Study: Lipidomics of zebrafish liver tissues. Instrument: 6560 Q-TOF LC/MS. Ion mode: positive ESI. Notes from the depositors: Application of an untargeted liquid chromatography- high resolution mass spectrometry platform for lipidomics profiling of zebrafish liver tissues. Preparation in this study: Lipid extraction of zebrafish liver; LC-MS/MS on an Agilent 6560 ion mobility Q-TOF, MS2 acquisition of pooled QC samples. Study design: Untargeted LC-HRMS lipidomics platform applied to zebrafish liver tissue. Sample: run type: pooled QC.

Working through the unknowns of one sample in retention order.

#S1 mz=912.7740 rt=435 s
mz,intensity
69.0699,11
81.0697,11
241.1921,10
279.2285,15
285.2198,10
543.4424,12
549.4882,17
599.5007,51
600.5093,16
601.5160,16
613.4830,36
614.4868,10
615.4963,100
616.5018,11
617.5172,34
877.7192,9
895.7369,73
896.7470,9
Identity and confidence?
Best ion formula, uncertain: C57H102NO7+.
Peak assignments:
  69.0699: C5H9+
  81.0697: C6H9+
  285.2198: C20H29O+
  543.4424: C35H59O4+
  549.4882: C35H65O4+
  599.5007: C39H67O4+
  600.5093: C39H68O4+•
  601.5160: C39H69O4+
  613.4830: C39H65O5+
  615.4963: C39H67O5+
  617.5172: C39H69O5+
  895.7369: C57H99O7+ (loss of NH3)

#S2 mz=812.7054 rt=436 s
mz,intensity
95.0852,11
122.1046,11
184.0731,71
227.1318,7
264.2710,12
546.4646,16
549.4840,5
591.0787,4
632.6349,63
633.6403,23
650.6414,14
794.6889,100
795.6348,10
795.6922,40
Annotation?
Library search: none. No confident formula. Mass differences fit H2O to 794.6889, C6H12O6 to 632.6349. Small ions: 95.0852 C7H11+.

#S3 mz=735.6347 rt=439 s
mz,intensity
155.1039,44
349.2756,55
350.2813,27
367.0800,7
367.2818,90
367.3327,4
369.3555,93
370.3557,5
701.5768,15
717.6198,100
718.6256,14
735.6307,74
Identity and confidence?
Best ion formula, uncertain: C49H83O4+. Likely class: Steroids and steroid derivatives.
Peak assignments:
  349.2756: C22H37O3+
  367.2818: C22H39O4+
  717.6198: C49H81O3+ (loss of H2O)
  735.6307: C49H83O4+ (precursor)

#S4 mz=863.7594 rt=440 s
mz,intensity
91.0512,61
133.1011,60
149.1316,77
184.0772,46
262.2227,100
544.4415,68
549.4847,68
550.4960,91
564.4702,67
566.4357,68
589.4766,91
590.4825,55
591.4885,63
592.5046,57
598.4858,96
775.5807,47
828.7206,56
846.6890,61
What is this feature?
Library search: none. No confident formula. Small ions: 149.1316 C11H17+, 133.1011 C10H13+.

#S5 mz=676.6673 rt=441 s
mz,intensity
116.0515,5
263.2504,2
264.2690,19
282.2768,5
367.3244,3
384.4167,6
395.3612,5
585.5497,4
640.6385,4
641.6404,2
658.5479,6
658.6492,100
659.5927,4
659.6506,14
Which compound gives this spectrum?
Ion C44H86NO3+, likely [M+H]+ of C44H85NO3; structure open. Likely class: Sphingolipids. A better scan would help confirm this.
Peak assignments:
  264.2690: C18H34N+
  640.6385: C44H82NO+ (loss of 2 H2O)
  658.6492: C44H84NO2+ (loss of H2O)

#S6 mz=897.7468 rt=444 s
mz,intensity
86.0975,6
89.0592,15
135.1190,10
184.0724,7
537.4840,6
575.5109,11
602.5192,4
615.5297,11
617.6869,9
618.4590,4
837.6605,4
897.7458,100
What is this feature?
A weak lead: PC O-44:4, C52H98NO7P, [M+NH4]+.

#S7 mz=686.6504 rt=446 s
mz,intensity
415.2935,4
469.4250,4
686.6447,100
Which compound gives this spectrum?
Best ion formula, uncertain: C43H85NNaO3+. Another ion of the same compound would help confirm this.

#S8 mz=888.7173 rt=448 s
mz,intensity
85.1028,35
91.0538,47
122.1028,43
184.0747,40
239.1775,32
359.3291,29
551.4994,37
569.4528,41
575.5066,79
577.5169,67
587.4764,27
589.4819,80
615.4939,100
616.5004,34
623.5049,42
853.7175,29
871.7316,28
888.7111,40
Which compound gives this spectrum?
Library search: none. No confident formula. Small ions: 91.0538 C7H7+. Commonly read as 91.0538 (benzyl or tropylium), though other structures fit.

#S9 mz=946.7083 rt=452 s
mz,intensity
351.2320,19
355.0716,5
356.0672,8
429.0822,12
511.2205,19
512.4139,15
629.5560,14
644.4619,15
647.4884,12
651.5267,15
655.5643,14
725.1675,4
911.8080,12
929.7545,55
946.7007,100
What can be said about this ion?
Best ion formula, uncertain: C54H102KNO7P+. Another ion of the same compound would help confirm this.
Peak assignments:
  351.2320: C24H31O2+
  655.5643: C43H75O4+
  946.7007: C54H102KNO7P+ (precursor)

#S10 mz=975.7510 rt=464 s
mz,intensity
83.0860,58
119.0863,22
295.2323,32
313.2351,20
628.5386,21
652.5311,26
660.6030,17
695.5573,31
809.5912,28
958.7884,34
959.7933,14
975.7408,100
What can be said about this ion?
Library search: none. No confident formula. Small ions: 119.0863 C9H11+, 83.0860 C6H11+.

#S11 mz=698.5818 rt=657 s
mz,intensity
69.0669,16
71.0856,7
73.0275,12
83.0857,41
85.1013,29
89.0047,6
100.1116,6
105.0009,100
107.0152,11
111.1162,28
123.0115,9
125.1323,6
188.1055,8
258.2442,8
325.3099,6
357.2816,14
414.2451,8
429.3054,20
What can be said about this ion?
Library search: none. No confident formula. Small ions: 125.1323 C9H17+, 111.1162 C8H15+, 100.1116 C6H14N+, 85.1013 C6H13+, 83.0857 C6H11+, 73.0275 C3H5O2+, 71.0856 C5H11+.

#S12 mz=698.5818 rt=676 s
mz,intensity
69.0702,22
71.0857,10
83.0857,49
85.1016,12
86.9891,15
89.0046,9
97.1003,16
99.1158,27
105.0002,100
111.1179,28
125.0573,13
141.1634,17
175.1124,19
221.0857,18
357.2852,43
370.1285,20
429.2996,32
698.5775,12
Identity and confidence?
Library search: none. No confident formula. Small ions: 141.1634 C10H21+, 99.1158 C7H15+, 97.1003 C7H13+, 85.1016 C6H13+, 83.0857 C6H11+, 71.0857 C5H11+, 69.0702 C5H9+.

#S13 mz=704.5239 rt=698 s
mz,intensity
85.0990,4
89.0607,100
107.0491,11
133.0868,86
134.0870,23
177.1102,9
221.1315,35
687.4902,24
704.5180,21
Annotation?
The ion is C34H74NO13+. Likely class: Organooxygen compounds.
Peak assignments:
  107.0491: C7H7O+
  133.0868: C6H13O3+
  221.1315: C17H17+
  687.4902: C34H71O13+ (loss of NH3)
  704.5180: C34H74NO13+ (precursor)

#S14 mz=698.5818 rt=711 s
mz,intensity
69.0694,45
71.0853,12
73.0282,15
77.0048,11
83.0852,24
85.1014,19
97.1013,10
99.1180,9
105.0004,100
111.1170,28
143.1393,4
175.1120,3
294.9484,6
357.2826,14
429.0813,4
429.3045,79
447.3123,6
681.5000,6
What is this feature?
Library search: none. No confident formula. Small ions: 111.1170 C8H15+, 97.1013 C7H13+, 85.1014 C6H13+, 83.0852 C6H11+, 73.0282 C3H5O2+, 71.0853 C5H11+, 69.0694 C5H9+.

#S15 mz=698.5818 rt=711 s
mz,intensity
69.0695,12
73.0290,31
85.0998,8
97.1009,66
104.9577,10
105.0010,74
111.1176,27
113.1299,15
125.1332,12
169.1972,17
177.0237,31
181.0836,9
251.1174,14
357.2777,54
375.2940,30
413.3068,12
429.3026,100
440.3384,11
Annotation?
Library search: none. No confident formula. Small ions: 125.1332 C9H17+, 111.1176 C8H15+, 97.1009 C7H13+, 73.0290 C3H5O2+, 69.0695 C5H9+.
